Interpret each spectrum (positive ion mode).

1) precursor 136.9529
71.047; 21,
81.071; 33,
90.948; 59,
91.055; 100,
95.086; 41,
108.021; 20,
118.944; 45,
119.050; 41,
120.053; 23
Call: Likely iron adduct ion: FeCH5O4+. Estimated probability 0.95. Elutes at 2.4 min. Collision energy 30.

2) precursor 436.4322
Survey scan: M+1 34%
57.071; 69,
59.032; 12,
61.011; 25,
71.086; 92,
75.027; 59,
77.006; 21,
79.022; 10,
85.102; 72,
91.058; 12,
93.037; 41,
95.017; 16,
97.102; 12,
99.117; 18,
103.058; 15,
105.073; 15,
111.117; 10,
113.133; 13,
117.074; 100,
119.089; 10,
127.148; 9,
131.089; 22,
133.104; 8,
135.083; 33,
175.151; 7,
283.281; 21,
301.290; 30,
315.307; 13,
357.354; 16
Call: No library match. Formula: undetermined. Fragments with one fitting formula: 113.133 C8H17+, 111.117 C8H15+, 99.117 C7H15+, 97.102 C7H13+, 85.102 C6H13+, 71.086 C5H11+. Elutes at 2.4 min. Collision energy 30.

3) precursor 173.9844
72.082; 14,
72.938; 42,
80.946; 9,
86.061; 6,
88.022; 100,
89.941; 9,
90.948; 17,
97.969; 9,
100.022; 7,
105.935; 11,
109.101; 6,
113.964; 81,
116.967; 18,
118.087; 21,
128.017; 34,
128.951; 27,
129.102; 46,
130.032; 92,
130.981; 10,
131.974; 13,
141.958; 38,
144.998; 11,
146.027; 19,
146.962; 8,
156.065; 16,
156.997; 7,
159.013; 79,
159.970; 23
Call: Likely inorganic or metal-containing ion. Estimated probability 0.80. Elutes at 2.5 min. Collision energy 30.

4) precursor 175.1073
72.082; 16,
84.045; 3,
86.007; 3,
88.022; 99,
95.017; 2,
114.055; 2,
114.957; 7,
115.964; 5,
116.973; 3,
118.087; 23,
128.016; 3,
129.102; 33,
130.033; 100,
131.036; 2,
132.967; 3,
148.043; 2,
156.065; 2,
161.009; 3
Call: Ion formula C7H15N2O3+; adduct and structure open. Much of the strong signal is not assigned to this ion. Elutes at 2.5 min. Collision energy 30.

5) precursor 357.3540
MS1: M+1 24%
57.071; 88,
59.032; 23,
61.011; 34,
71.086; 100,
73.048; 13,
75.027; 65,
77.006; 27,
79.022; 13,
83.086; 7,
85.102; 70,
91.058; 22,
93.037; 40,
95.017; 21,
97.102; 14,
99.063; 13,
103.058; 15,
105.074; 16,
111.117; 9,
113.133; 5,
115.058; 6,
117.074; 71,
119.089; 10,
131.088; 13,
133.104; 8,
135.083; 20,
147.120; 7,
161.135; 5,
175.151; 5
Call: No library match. Formula: undetermined. Fragments with one fitting formula: 111.117 C8H15+, 97.102 C7H13+, 85.102 C6H13+, 83.086 C6H11+, 71.086 C5H11+. Elutes at 2.5 min. Collision energy 30.

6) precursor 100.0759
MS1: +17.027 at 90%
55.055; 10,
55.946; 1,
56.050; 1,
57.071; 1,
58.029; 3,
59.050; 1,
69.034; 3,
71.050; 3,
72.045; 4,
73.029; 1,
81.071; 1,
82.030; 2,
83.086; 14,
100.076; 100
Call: Ion formula C5H10NO+; adduct and structure open. A better scan would help confirm this. Estimated probability 0.98. Elutes at 2.5 min. Collision energy 30.
Peaks: 55.055 C4H7+ (CH3NO lost) | 56.050 C3H6N+ (C2H4O lost) | 57.071 C4H9+ (HNCO lost) | 58.029 C2H4NO+ (C3H6 lost) | 59.050 C3H7O+ (C2H3N lost) | 69.034 C4H5O+ (CH5N lost) | 71.050 C4H7O+ (CH3N lost) | 72.045 C3H6NO+ (C2H4 lost) | 100.076 C5H10NO+ precursor

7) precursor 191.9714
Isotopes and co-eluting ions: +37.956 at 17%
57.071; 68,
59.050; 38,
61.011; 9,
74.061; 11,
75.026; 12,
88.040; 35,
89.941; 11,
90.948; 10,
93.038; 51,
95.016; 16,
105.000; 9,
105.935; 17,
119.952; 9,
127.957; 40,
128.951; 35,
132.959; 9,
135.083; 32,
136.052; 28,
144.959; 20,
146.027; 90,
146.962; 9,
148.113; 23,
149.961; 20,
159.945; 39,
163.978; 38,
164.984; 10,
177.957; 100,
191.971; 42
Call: Likely inorganic or metal-containing ion. Estimated probability 0.80. Elutes at 2.5 min. Collision energy 30.

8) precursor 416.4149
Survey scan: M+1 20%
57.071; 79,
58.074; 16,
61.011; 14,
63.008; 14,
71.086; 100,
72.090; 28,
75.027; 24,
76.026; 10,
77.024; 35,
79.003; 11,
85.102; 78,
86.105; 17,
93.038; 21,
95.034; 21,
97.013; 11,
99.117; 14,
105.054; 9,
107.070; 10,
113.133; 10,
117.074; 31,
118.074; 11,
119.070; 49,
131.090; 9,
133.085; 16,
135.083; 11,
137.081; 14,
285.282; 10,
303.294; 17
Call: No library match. Formula: undetermined. Fragments with one fitting formula: 119.070 C5H11O3+, 113.133 C8H17+, 107.070 C4H11O3+, 99.117 C7H15+, 85.102 C6H13+, 77.024 C2H5O3+, 71.086 C5H11+. Elutes at 2.5 min. Collision energy 30.

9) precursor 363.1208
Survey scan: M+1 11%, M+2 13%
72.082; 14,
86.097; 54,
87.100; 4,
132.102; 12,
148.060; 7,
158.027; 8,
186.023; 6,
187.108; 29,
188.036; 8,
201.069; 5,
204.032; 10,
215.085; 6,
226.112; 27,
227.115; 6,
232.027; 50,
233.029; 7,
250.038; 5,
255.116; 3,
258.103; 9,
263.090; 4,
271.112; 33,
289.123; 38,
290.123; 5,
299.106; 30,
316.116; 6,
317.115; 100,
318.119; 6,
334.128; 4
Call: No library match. Formula: undetermined. Losses from the precursor: CH2O2 + H2O to 299.106, C2H2O3 to 289.123. Fragments with one fitting formula: 86.097 C5H12N+. Often a marker: 86.097 (leucine or isoleucine immonium); isomers are possible. Elutes at 2.6 min. Collision energy 30.

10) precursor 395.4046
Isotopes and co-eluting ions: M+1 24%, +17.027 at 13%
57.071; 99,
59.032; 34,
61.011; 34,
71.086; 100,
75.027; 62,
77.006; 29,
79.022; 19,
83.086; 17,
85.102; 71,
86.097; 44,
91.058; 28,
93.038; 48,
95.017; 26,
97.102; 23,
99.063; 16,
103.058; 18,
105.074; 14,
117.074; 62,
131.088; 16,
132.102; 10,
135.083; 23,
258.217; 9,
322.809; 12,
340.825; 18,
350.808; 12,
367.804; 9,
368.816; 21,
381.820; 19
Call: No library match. Formula: undetermined. Fragments with one fitting formula: 97.102 C7H13+, 86.097 C5H12N+, 85.102 C6H13+, 83.086 C6H11+, 71.086 C5H11+. Often a marker: 86.097 (leucine or isoleucine immonium); isomers are possible. Elutes at 2.6 min. Collision energy 30.

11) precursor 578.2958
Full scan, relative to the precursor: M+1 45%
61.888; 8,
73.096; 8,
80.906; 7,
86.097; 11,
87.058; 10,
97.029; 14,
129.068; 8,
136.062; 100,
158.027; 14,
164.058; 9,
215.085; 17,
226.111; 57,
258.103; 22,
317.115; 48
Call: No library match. Formula: undetermined. Fragments with one fitting formula: 164.058 C6H6N5O+, 136.062 C5H6N5+, 97.029 C5H5O2+, 86.097 C5H12N+. Often a marker: 136.062 (protonated adenine); isomers are possible. Elutes at 2.6 min. Collision energy 30.

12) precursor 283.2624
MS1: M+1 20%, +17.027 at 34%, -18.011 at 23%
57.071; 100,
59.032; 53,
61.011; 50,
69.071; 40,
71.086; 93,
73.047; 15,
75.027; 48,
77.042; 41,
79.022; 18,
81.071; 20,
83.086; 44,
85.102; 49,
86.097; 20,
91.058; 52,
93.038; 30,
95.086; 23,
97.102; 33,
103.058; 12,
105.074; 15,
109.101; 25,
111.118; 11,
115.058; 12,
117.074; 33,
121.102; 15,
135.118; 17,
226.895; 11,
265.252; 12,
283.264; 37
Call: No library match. Formula: undetermined. Fragments with one fitting formula: 111.118 C8H15+, 109.101 C8H13+, 97.102 C7H13+, 95.086 C7H11+, 85.102 C6H13+, 83.086 C6H11+, 81.071 C6H9+, 71.086 C5H11+, 69.071 C5H9+. Elutes at 2.6 min. Collision energy 30.

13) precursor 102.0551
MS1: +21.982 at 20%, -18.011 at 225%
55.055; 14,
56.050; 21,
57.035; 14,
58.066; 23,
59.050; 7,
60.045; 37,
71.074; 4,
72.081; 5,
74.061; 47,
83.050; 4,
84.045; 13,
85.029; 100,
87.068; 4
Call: Likely formula C4H7NO2 ([M+H]+, ion C4H8NO2+). Estimated probability 0.86. Elutes at 2.7 min. Collision energy 30.
Peaks: 56.050 C3H6N+ (CH2O2 lost) | 57.035 C3H5O+ (CH3NO lost) | 58.066 C3H8N+ (CO2 lost) | 59.050 C3H7O+ (HNCO lost) | 60.045 C2H6NO+ (C2H2O lost) | 74.061 C3H8NO+ (CO lost) | 84.045 C4H6NO+ (H2O lost) | 85.029 C4H5O2+ (NH3 lost)
Ranked candidates for C4H7NO2 [M+H]+: Acetoacetamide, CC(=O)CC(N)=O 0.35 | something else 0.65

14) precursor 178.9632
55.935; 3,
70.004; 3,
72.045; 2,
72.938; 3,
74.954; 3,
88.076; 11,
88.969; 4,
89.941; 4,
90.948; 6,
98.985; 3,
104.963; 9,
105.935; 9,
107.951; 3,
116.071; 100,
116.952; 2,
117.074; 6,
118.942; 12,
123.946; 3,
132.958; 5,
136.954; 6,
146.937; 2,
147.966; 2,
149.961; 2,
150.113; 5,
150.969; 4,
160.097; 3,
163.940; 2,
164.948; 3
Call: Likely inorganic or metal-containing ion. Estimated probability 0.65. Elutes at 2.7 min. Collision energy 30.

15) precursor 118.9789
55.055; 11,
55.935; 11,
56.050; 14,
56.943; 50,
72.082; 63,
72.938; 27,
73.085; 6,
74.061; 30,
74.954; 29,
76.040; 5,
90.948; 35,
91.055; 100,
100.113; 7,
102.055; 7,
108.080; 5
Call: Likely inorganic or metal-containing ion. Estimated probability 0.80. Elutes at 2.7 min. Collision energy 30.

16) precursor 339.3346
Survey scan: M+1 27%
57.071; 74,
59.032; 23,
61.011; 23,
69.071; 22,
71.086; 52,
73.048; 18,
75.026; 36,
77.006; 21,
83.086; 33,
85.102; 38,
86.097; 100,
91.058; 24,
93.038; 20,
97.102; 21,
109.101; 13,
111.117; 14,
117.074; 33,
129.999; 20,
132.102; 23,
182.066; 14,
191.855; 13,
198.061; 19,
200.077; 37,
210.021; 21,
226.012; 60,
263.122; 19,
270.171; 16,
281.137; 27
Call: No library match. Formula: undetermined. Fragments with one fitting formula: 109.101 C8H13+, 97.102 C7H13+, 86.097 C5H12N+, 85.102 C6H13+, 83.086 C6H11+, 71.086 C5H11+, 69.071 C5H9+. Often a marker: 86.097 (leucine or isoleucine immonium); isomers are possible. Elutes at 2.7 min. Collision energy 30.

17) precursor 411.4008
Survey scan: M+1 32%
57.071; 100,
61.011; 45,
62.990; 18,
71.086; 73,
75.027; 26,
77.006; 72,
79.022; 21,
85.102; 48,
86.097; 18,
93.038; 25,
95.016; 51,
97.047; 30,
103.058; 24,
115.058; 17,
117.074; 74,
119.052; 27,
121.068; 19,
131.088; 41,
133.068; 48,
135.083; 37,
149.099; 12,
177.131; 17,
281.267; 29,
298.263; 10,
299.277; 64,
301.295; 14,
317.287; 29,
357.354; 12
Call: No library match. Formula: undetermined. Fragments with one fitting formula: 86.097 C5H12N+, 85.102 C6H13+. Often a marker: 86.097 (leucine or isoleucine immonium); isomers are possible. Elutes at 2.8 min. Collision energy 30.

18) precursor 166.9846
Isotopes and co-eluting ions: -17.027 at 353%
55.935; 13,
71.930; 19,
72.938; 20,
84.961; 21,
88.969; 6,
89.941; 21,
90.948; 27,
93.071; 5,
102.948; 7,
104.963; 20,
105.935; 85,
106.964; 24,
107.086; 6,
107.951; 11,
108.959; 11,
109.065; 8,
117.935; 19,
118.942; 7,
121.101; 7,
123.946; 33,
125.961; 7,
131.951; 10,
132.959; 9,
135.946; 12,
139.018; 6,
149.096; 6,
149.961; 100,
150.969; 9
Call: Likely inorganic or metal-containing ion. Estimated probability 0.80. Elutes at 2.8 min. Collision energy 30.

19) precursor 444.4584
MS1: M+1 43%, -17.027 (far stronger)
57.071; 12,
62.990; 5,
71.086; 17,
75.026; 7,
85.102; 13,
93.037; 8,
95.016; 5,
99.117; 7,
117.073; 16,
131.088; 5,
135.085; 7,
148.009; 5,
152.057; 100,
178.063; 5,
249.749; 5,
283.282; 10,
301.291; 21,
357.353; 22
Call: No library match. Formula: undetermined. Fragments with one fitting formula: 99.117 C7H15+, 85.102 C6H13+, 71.086 C5H11+. Elutes at 2.8 min. Collision energy 30.

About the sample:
Source: Homo sapiens
MS platform: Agilent 6545 QTOF
Material: breast cancer cells
Extract: 80% methanol
Genotype: KDM2B knockdown (shKDM2B)
Strain: MDA-MB-231
Sample: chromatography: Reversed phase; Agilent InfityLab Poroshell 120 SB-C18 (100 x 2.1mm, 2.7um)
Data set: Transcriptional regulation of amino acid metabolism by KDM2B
